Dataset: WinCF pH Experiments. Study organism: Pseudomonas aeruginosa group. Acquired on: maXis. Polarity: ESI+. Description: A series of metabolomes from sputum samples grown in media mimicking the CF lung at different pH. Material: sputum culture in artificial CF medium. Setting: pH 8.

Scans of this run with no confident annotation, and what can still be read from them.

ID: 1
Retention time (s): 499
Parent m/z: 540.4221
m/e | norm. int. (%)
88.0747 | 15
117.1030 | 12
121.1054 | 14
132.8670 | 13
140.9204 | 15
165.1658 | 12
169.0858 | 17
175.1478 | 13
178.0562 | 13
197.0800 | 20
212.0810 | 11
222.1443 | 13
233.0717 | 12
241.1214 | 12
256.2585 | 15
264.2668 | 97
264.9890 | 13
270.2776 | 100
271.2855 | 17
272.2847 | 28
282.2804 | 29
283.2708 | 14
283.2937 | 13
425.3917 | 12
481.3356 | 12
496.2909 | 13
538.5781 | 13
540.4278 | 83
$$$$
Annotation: By mass alone: 117.1030 C5H13N2O+, 88.0747 C4H10NO+. No confident formula. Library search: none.

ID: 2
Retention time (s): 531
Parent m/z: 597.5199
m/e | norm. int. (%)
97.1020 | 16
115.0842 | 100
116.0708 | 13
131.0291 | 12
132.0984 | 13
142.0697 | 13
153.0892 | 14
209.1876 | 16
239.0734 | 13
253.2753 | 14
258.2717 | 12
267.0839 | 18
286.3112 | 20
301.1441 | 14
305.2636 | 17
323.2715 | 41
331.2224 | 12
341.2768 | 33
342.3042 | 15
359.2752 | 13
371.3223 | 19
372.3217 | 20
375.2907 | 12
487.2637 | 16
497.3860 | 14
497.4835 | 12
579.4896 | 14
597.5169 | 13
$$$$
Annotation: By mass alone: 116.0708 C5H10NO2+, 97.1020 C7H13+. No confident formula. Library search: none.

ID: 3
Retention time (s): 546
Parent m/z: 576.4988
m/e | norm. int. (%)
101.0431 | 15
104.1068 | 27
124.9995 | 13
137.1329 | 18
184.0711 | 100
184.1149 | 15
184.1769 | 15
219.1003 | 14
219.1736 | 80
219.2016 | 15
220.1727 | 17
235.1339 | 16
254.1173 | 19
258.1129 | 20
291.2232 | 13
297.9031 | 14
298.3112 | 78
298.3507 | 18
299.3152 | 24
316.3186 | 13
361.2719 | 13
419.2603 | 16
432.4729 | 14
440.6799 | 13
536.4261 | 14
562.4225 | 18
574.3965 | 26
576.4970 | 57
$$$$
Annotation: By mass alone: 137.1329 C10H17+, 104.1068 C5H14NO+. No confident formula. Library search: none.

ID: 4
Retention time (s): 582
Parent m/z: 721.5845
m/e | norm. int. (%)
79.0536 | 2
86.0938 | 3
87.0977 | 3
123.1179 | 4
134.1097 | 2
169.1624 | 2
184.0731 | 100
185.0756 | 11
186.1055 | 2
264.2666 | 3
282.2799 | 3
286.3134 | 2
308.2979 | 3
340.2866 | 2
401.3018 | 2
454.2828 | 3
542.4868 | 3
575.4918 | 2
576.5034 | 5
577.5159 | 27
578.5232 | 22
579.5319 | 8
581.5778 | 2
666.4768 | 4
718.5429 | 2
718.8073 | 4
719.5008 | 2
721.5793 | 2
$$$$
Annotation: Best ion formula, uncertain: C39H82N2O7P+. Another ion of the same compound would help confirm this. Estimated probability 0.72.
Peak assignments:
721.5793: precursor
579.5319: C37H71O4+
578.5232: C33H73NO4P+
184.0731: C5H15NO4P+

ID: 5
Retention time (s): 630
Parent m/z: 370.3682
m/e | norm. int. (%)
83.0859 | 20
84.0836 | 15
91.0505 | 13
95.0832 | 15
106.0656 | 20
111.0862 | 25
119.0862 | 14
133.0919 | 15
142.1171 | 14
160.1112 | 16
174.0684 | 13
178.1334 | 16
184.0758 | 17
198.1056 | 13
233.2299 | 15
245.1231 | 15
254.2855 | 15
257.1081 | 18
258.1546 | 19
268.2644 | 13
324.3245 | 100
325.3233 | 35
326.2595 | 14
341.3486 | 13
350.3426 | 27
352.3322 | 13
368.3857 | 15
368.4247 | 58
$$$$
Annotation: Best ion formula, uncertain: C23H48NO2+. Much of the strong signal is not assigned to this ion.

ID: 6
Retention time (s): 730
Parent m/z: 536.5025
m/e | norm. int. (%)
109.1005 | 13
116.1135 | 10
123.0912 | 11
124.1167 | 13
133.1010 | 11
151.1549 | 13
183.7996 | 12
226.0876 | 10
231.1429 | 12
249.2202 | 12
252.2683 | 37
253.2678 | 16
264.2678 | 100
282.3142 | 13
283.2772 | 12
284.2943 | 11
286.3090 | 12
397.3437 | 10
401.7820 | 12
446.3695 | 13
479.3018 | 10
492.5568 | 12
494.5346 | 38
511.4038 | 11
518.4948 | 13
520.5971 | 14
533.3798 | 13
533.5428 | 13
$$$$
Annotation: Likely formula C34H65NO3 ([M+H]+, ion C34H66NO3+).
